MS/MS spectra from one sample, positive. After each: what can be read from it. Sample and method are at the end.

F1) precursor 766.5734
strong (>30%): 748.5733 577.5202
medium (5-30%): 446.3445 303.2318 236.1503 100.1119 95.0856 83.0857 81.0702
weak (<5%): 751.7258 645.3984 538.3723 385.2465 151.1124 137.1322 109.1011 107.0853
Fragments with one fitting formula: 100.1119 C6H14N+, 95.0856 C7H11+, 83.0857 C6H11+, 81.0702 C6H9+. Retention time: 495 s.

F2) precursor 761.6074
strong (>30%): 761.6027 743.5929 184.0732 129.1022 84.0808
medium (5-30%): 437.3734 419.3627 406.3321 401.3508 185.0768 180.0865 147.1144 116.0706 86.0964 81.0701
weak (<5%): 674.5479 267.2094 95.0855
Fragments with one fitting formula: 129.1022 C6H13N2O+, 116.0706 C5H10NO2+, 86.0964 C5H12N+, 84.0808 C5H10N+, 81.0701 C6H9+. Retention time: 495 s.

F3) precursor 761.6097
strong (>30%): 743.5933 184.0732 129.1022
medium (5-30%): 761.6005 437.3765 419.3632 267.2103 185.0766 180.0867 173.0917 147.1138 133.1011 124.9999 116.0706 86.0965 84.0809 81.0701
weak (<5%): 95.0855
Fragments with one fitting formula: 173.0917 C7H13N2O3+, 133.1011 C10H13+, 129.1022 C6H13N2O+, 116.0706 C5H10NO2+, 86.0965 C5H12N+, 84.0809 C5H10N+, 81.0701 C6H9+. Retention time: 495 s.

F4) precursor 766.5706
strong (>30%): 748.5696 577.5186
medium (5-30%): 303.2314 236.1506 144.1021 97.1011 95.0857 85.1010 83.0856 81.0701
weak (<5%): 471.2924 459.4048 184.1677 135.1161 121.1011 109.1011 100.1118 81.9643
Fragments with one fitting formula: 144.1021 C7H14NO2+, 97.1011 C7H13+, 95.0857 C7H11+, 85.1010 C6H13+, 83.0856 C6H11+, 81.0701 C6H9+. Retention time: 494 s.

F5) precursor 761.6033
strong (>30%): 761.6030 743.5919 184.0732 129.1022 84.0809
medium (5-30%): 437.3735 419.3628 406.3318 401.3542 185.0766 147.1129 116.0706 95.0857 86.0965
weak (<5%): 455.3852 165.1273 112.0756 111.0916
Mass differences fit H2O to 743.5919. Fragments with one fitting formula: 147.1129 C6H15N2O2+, 129.1022 C6H13N2O+, 116.0706 C5H10NO2+, 95.0857 C7H11+, 86.0965 C5H12N+, 84.0809 C5H10N+. Retention time: 492 s.

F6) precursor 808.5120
strong (>30%): 763.4988 319.2007 188.1433 [C13H18N+] 120.0807 [C8H10N+] 86.0965 [C5H12N+]
medium (5-30%): 644.4274 616.4354 417.3105 [C28H42NaO+] 415.2593 [C27H36NaO2+] 400.2830 387.2639 [C26H36NaO+] 347.1971 [C22H28NaO2+] 302.1760 [C18H24NO3+] 270.2416 [C16H32NO2+] 234.1494 [C14H20NO2+] 234.1116 [C13H16NO3+] 184.0729 [C10H11NNaO+] 146.9817
Tentative composition C49H71NNaO7+. This ion alone may not settle the call. Retention time: 493 s.

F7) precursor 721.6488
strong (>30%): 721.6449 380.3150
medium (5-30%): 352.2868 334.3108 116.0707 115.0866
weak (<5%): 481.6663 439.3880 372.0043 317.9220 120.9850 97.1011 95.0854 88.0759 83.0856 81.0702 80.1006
Fragments with one fitting formula: 116.0707 C5H10NO2+, 115.0866 C5H11N2O+, 97.1011 C7H13+, 95.0854 C7H11+, 88.0759 C4H10NO+, 83.0856 C6H11+, 81.0702 C6H9+. Retention time: 492 s.

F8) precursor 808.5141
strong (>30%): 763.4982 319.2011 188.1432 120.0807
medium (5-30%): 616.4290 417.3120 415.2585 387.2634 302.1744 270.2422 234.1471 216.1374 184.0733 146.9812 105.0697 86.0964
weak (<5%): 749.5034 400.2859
Fragments with one fitting formula: 120.0807 C8H10N+, 105.0697 C8H9+, 86.0964 C5H12N+. Retention time: 493 s.

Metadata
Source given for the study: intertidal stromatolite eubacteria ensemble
Mass spectrometer: Q Exactive
Preparation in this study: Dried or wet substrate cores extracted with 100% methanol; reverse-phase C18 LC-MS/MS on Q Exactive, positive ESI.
Core depth: middle
Method: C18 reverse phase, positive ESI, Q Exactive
Material: stromatolite substrate core
Time: day 1
Extract: methanol (100%)
Setting: Middle of pool
Study: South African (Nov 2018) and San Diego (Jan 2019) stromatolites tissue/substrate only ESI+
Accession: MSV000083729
